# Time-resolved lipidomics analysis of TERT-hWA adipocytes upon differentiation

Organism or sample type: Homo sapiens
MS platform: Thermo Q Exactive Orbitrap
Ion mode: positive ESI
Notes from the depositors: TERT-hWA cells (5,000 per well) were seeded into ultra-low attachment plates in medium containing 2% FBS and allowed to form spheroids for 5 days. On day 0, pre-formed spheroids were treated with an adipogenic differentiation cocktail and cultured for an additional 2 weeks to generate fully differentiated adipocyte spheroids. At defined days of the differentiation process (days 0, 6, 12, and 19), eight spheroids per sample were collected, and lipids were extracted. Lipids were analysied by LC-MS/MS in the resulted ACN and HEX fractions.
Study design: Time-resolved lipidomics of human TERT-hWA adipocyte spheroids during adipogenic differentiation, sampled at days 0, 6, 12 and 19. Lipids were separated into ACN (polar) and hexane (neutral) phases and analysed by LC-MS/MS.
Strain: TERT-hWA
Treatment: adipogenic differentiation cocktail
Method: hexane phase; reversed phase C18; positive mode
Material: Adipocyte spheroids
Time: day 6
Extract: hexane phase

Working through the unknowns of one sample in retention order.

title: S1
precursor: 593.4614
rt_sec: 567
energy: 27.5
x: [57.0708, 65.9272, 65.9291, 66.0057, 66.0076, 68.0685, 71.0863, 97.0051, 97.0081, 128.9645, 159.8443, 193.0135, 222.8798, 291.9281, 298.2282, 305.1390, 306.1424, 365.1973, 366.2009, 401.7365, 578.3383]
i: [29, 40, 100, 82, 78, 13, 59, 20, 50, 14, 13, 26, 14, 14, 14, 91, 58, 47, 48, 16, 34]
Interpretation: Tentative composition C35H62NO6+. The selected precursor is its M+1 isotope peak. The spectrum may be mixed.

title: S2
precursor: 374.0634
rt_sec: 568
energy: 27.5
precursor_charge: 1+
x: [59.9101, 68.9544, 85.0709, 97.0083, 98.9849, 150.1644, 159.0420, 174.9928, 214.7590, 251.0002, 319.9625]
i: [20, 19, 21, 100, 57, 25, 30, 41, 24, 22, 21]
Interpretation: Reads as inorganic or metal-containing ion. A better scan would help confirm this. (p = 0.78)

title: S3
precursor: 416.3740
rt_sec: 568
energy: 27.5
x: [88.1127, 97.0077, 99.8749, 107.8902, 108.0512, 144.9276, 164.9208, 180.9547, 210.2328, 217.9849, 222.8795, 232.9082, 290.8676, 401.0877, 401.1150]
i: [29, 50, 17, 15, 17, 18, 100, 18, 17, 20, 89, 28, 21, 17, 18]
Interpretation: Tentative composition C24H50NO4+. A better scan would help confirm this. Some main peaks are unassigned, so the spectrum may be mixed.

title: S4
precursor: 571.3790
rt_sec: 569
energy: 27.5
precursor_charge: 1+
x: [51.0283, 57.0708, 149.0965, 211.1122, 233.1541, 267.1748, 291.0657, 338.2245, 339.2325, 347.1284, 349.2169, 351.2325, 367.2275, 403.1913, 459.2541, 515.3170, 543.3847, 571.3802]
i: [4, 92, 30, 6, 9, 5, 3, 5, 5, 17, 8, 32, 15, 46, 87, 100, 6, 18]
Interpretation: Losses from the precursor: C4H8 to 515.3170. By mass alone: 149.0965 C10H13O+.

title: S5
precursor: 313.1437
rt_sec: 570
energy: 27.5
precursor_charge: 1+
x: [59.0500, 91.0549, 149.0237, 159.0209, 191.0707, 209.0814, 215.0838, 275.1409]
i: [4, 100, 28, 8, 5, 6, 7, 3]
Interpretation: [M+H]+ of C19H20O4; probably Benzyl butyl phthalate, CCCCOC(=O)c1ccccc1C(=O)OCc1ccccc1 or a near isomer. Class: Benzene and substituted derivatives. (p = 0.83).
Fragment ions: 59.0500: C3H7O+ | 91.0549: C7H7+ | 149.0237: C8H5O3+ | 191.0707: C11H11O3+ | 209.0814: C11H13O4+
Possible structures for C19H20O4 [M+H]+ (probability): Benzyl butyl phthalate, CCCCOC(=O)c1ccccc1C(=O)OCc1ccccc1 (83%) | none of these (17%)

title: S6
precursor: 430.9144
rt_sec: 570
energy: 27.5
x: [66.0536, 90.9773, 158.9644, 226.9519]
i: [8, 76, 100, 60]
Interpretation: Probably not a sample metabolite as such: salt cluster ion, C6H6O12Na7+. (p = 0.84)

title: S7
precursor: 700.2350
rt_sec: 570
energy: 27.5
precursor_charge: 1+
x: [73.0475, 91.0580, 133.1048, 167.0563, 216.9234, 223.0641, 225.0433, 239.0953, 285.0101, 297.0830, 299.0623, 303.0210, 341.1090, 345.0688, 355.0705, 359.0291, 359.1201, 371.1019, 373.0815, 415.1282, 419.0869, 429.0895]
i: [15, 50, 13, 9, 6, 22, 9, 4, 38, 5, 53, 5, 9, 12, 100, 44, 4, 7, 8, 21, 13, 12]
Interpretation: Reads as siloxane background ion. (p = 0.95)

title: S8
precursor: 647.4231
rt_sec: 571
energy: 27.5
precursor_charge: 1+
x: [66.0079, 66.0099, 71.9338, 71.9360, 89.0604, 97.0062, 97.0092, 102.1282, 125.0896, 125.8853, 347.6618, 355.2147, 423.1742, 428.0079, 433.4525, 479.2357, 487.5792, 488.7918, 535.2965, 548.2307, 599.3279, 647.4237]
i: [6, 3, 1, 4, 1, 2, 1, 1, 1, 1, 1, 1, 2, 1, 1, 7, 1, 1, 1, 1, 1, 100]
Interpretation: By mass alone: 102.1282 C6H16N+, 89.0604 C4H9O2+.

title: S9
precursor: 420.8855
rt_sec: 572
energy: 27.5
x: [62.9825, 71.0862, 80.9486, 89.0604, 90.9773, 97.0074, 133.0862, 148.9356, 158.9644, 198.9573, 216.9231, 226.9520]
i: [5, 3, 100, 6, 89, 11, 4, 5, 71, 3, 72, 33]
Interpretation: Reads as inorganic or metal-containing ion. (p = 0.80)

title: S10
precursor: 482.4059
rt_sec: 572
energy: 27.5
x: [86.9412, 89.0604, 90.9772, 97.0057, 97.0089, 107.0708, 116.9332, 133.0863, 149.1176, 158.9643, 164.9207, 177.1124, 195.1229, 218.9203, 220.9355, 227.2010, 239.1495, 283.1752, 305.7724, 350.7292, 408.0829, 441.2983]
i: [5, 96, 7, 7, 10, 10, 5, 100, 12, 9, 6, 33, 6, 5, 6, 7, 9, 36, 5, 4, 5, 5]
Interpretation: C25H56NO7+; most likely C25H52O7 as [M+NH4]+. No structure assigned. Class: Organooxygen compounds. (p = 0.88).
Fragment ions: 107.0708: C4H11O3+ | 149.1176: C7H17O3+ | 195.1229: C8H19O5+ | 227.2010: C14H27O2+ | 239.1495: C10H23O6+ | 283.1752: C12H27O7+
Possible structures for C25H52O7 [M+NH4]+ (probability): CCCCCCCCCCCCCOCCOCCOCCOCCOCCOCCO (27%) | CCCCCCCCCCCC(C)OCCOCCOCCOCCOCCOCCO (in silico) (8%) | none of these (65%)

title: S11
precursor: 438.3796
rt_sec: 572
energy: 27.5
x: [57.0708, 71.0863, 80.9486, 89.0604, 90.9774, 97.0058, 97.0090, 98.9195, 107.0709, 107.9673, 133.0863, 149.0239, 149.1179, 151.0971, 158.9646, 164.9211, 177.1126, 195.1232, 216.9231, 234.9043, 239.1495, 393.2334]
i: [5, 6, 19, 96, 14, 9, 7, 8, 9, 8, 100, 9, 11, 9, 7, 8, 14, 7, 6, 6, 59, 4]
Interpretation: C23H52NO6+; most likely C23H48O6 as [M+NH4]+. No structure assigned. Class: Organooxygen compounds. (p = 0.90).
Fragment ions: 57.0708: C4H9+ | 71.0863: C5H11+ | 107.0709: C4H11O3+ | 149.1179: C7H17O3+ | 151.0971: C6H15O4+ | 195.1232: C8H19O5+ | 239.1495: C10H23O6+
Possible structures for C23H48O6 [M+NH4]+ (probability): 2-[2-[2-[2-(2-tridecoxyethoxy)ethoxy]ethoxy]ethoxy]ethanol, CCCCCCCCCCCCCOCCOCCOCCOCCOCCO (30%) | CCCCCCCCCCCC(C)OCCOCCOCCOCCOCCO (in silico) (7%) | none of these (63%)

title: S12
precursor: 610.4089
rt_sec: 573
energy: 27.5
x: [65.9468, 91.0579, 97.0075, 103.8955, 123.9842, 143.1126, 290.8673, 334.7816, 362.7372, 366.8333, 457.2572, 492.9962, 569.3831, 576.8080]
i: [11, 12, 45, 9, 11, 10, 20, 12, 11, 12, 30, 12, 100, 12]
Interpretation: Tentative composition C35H57NNaO6+. Another ion of the same compound would help confirm this. The spectrum may be mixed.

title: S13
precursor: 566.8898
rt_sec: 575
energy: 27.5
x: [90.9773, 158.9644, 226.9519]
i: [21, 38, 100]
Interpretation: Reads as inorganic or metal-containing ion. (p = 0.80)

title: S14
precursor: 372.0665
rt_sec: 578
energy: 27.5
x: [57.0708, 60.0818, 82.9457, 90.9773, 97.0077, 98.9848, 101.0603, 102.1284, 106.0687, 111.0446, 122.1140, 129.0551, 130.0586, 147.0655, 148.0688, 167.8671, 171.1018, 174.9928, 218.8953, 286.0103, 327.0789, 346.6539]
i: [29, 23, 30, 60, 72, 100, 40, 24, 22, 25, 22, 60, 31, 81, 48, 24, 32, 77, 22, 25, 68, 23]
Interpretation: By mass alone: 171.1018 C9H15O3+, 147.0655 C6H11O4+, 129.0551 C6H9O3+, 111.0446 C6H7O2+, 102.1284 C6H16N+, 101.0603 C5H9O2+. The spectrum may be mixed.

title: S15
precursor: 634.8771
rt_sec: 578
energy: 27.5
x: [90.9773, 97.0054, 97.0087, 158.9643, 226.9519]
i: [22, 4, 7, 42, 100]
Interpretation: Reads as inorganic or metal-containing ion. (p = 0.80)

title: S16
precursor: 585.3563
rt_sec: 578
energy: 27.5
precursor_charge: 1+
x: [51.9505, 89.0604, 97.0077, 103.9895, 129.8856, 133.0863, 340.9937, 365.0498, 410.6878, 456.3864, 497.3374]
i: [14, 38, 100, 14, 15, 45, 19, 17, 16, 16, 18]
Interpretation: The ion is C33H54KO6+. Another ion of the same compound would help confirm this. Some main peaks are unassigned, so the spectrum may be mixed.

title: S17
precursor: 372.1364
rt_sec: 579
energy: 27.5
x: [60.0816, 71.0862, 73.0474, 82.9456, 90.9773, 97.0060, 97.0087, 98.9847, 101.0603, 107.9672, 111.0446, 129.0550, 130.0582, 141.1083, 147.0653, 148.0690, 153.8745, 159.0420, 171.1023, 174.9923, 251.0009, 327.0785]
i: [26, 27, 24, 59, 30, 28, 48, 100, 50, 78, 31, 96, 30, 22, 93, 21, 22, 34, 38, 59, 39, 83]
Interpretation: Losses from the precursor: C2H7N to 327.0785. By mass alone: 171.1023 C9H15O3+, 129.0550 C6H9O3+, 111.0446 C6H7O2+, 101.0603 C5H9O2+, 71.0862 C5H11+. The spectrum may be mixed.

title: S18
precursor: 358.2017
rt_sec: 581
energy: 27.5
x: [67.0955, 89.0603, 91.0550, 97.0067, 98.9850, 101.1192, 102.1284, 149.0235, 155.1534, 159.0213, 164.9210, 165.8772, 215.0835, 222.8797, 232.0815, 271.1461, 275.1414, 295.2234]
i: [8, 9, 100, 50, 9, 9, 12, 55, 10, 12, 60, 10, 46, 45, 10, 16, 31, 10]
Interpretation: Tentative composition C21H28NO4+. This spectrum alone may not be enough to confirm it.

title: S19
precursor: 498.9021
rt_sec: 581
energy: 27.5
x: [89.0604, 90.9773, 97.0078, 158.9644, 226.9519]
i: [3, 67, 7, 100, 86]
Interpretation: Probably not a sample metabolite as such: salt cluster ion, C7H3O10F6Na6+. (p = 0.96)

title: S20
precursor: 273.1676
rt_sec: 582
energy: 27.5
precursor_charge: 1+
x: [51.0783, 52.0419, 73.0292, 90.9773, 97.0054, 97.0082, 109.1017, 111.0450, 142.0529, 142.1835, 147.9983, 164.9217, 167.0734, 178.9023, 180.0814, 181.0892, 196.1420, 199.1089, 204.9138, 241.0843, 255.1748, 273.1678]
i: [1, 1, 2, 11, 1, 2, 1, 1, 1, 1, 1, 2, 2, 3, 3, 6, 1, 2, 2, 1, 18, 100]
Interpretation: The ion is C12H26NaO5+. Another ion of the same compound would help confirm this. The spectrum may be mixed.

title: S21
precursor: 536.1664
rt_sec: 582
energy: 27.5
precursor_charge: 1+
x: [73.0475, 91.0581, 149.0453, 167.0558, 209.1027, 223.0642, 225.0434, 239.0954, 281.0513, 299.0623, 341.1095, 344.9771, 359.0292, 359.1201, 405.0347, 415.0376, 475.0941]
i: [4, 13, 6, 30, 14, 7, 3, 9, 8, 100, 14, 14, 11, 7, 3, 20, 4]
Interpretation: Reads as siloxane background ion. (p = 0.95)

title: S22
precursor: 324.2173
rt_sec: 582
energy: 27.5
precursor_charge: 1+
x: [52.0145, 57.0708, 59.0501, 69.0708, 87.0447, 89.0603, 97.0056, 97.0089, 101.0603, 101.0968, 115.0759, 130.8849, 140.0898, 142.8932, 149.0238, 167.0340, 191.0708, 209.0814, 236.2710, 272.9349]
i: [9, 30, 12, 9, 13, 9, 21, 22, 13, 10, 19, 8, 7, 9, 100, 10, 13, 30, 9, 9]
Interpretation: C18H30NO4+; most likely C18H26O4 as [M+NH4]+. No structure assigned. Class: Benzene and substituted derivatives. (p = 0.85).
Fragment ions: 57.0708: C4H9+ | 59.0501: C3H7O+ | 69.0708: C5H9+ | 87.0447: C4H7O2+ | 101.0603: C5H9O2+ | 101.0968: C6H13O+ | 115.0759: C6H11O2+ | 149.0238: C8H5O3+ | 167.0340: C8H7O4+ | 209.0814: C11H13O4+
Possible structures for C18H26O4 [M+NH4]+ (probability): 2-O-heptyl 1-O-propyl benzene-1,2-dicarboxylate, CCCCCCCOC(=O)c1ccccc1C(=O)OCCC (12%) | 2-O-heptan-2-yl 1-O-propyl benzene-1,2-dicarboxylate, CCCCCC(C)OC(=O)c1ccccc1C(=O)OCCC (6%) | CCCOC(=O)c1ccccc1C(=O)OC(C(C)C)C(C)C (4%) | 2-O-heptan-3-yl 1-O-propyl benzene-1,2-dicarboxylate, CCCCC(CC)OC(=O)c1ccccc1C(=O)OCCC (4%) | CCCOC(=O)c1ccccc1C(=O)OC(C)CCC(C)C (3%) | none of these (71%)
